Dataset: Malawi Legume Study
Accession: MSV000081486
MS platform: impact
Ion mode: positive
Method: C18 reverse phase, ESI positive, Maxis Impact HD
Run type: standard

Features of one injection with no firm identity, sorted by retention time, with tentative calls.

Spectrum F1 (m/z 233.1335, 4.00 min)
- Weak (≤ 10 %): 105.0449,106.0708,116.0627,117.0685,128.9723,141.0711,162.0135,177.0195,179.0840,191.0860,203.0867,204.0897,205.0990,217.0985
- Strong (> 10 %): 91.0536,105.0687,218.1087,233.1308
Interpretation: Ion formula C18H17+; adduct and structure open. Likely class: Dibenzocycloheptenes. This scan alone may not settle the call.
Annotated peaks: m/z 91.0536 C7H7+; m/z 105.0687 C8H9+; m/z 141.0711 C11H9+ (loss of C7H8); m/z 191.0860 C15H11+ (loss of C3H6); m/z 203.0867 C16H11+ (loss of C2H6); m/z 233.1308 C18H17+ (precursor)

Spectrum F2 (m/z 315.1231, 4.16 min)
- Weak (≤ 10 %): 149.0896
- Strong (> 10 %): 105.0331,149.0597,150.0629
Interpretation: Likely Diethylene glycol dibenzoate, O=C(OCCOCCOC(=O)c1ccccc1)c1ccccc1 (C18H18O5, [M+H]+). This scan alone may not settle the call.
Candidates for C18H18O5 [M+H]+, with the chance of each: Diethylene glycol dibenzoate, O=C(OCCOCCOC(=O)c1ccccc1)c1ccccc1 83%; none of these 17%
Annotated peaks: m/z 105.0331 C7H5O+ benzoyl; m/z 149.0597 C9H9O2+ (*CCOC(=O)c1ccccc1)

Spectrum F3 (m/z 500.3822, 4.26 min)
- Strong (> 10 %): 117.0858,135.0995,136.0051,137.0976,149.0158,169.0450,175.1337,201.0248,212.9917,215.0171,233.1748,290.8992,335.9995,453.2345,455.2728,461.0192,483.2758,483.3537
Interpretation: Tentative composition C24H54NO9+. This scan alone may not settle the call. Some main peaks are unassigned, so the spectrum may be mixed.

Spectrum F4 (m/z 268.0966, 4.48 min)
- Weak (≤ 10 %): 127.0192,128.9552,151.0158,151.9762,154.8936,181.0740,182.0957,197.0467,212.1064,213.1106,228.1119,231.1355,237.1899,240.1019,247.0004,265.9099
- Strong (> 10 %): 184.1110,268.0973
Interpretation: Tentative composition C16H14NO3+.

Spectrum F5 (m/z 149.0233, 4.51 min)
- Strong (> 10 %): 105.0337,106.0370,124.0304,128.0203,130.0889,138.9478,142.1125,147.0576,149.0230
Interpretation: Tentative composition C8H5O3+.

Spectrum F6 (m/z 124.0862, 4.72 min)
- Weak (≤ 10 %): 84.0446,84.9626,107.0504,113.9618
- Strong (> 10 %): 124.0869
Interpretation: Tentative composition C6H10N3+. This scan alone may not settle the call.

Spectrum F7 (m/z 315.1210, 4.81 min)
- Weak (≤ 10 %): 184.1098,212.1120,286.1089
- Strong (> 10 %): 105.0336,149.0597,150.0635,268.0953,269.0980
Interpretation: Tentatively Diethylene glycol dibenzoate, O=C(OCCOCCOC(=O)c1ccccc1)c1ccccc1 (C18H18O5, [M+H]+).
Candidates for C18H18O5 [M+H]+, with the chance of each: Diethylene glycol dibenzoate, O=C(OCCOCCOC(=O)c1ccccc1)c1ccccc1 63%; none of these 37%
Annotated peaks: m/z 105.0336 C7H5O+; m/z 149.0597 C9H9O2+

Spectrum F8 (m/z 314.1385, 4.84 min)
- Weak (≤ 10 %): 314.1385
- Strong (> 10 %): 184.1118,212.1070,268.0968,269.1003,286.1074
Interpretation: Likely Coumarin 314, CCOC(=O)c1cc2cc3c4c(c2oc1=O)CCCN4CCC3 (C18H19NO4, [M+H]+). Likely class: Coumarins and derivatives.
Candidates for C18H19NO4 [M+H]+, with the chance of each: Coumarin 314, CCOC(=O)c1cc2cc3c4c(c2oc1=O)CCCN4CCC3 89%; none of these 11%
Annotated peaks: m/z 184.1118 C13H14N+; m/z 212.1070 C14H14NO+; m/z 268.0968 C16H14NO3+ (loss of C2H6O); m/z 286.1074 C16H16NO4+ (loss of C2H4); m/z 314.1385 C18H20NO4+ (precursor)

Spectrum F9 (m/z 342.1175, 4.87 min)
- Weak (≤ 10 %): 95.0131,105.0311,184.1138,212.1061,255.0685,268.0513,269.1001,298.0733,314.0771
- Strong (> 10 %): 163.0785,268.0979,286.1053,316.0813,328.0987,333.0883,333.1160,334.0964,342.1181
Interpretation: By mass alone: 95.0131 C5H3O2+.

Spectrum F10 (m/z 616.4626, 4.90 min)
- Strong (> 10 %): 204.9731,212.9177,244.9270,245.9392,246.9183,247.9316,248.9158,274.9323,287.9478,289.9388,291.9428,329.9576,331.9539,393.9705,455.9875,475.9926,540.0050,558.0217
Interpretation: Tentative composition C30H66NO11+. This scan alone may not settle the call. Some main peaks are unassigned, so the spectrum may be mixed.

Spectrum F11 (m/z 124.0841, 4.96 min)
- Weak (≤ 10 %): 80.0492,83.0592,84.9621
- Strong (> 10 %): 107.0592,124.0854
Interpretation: C4H11N3Na+; most likely C4H11N3 as [M+Na]+. No structure assigned. This scan alone may not settle the call.
Annotated peaks: m/z 107.0592 C4H8N2Na+ (loss of NH3); m/z 124.0854 C4H11N3Na+ (precursor)

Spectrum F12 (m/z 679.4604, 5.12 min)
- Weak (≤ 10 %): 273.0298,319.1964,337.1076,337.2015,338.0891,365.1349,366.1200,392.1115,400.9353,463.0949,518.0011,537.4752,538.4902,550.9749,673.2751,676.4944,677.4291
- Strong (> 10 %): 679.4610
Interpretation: Tentative composition C33H68NaO12+. Another ion of the same compound would help confirm this.

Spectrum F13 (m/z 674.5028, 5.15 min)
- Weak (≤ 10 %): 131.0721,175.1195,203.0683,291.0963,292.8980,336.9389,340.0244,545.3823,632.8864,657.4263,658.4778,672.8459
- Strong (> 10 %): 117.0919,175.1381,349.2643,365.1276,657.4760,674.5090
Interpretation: Tentative composition C33H72NO12+. This scan alone may not settle the call.

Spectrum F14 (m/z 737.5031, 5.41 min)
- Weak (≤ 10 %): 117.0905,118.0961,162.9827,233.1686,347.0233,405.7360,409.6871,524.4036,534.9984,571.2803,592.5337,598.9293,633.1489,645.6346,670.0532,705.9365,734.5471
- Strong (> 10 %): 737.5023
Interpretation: Ion formula C36H74NaO13+; adduct and structure open. Another ion of the same compound would help confirm this.

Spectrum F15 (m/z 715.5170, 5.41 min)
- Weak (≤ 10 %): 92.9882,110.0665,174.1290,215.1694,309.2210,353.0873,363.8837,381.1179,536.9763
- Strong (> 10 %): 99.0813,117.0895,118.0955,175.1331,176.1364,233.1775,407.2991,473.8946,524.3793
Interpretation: Tentative composition C36H75O13+.

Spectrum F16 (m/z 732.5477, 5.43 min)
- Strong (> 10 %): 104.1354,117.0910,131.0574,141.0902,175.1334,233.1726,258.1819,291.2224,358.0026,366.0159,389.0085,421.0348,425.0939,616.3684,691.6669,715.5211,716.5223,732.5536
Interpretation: Tentative composition C36H78NO13+.

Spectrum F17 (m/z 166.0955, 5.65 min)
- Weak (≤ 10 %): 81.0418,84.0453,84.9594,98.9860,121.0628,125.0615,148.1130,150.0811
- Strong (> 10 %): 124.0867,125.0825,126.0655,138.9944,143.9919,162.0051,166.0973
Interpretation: By mass alone: 84.0453 C4H6NO+.

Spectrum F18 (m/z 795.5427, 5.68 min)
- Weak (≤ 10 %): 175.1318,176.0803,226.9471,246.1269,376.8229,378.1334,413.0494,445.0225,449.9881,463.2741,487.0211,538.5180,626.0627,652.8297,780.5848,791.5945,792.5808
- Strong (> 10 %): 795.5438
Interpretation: Tentative composition C39H80NaO14+. Another ion of the same compound would help confirm this.

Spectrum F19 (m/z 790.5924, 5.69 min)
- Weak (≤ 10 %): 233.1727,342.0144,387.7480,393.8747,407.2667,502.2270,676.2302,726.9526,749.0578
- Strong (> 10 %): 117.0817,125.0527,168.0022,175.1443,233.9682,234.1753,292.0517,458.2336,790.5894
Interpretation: Tentative composition C39H84NO14+. Another ion of the same compound would help confirm this.

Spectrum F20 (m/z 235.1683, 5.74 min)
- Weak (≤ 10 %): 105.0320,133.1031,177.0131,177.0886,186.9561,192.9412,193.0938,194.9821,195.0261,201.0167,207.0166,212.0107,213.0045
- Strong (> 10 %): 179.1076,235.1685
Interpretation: Ion formula C15H23O2+; adduct and structure open. This scan alone may not settle the call.

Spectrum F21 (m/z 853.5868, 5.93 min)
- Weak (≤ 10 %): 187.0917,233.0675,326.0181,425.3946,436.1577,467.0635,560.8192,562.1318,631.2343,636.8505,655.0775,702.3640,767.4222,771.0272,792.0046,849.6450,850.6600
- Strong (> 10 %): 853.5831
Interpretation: Ion formula C42H86NaO15+; adduct and structure open. Another ion of the same compound would help confirm this.

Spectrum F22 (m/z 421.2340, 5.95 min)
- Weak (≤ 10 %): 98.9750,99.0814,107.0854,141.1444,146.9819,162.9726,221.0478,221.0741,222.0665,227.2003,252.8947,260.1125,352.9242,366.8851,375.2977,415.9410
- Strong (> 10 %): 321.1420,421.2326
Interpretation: Tentatively Tri(butoxyethyl)phosphate, CCCCOCCOP(=O)(OCCOCCCC)OCCOCCCC (C18H39O7P, [M+Na]+).

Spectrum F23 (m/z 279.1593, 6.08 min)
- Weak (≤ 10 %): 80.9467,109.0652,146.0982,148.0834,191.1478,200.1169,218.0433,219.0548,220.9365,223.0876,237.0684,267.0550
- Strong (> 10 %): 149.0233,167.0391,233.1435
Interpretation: C16H23O4+; most likely C16H22O4 as [M+H]+. No structure assigned. Likely class: Benzene and substituted derivatives.
Annotated peaks: m/z 109.0652 C7H9O+; m/z 149.0233 C8H5O3+

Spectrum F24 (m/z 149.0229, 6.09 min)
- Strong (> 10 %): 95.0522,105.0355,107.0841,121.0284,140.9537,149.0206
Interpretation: Tentative composition C8H5O3+.

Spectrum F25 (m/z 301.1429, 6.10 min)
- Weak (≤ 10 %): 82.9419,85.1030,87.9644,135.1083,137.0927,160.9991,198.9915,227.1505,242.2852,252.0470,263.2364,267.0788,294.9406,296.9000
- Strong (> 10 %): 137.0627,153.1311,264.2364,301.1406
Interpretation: Tentative composition C16H22NaO4+. This scan alone may not settle the call.
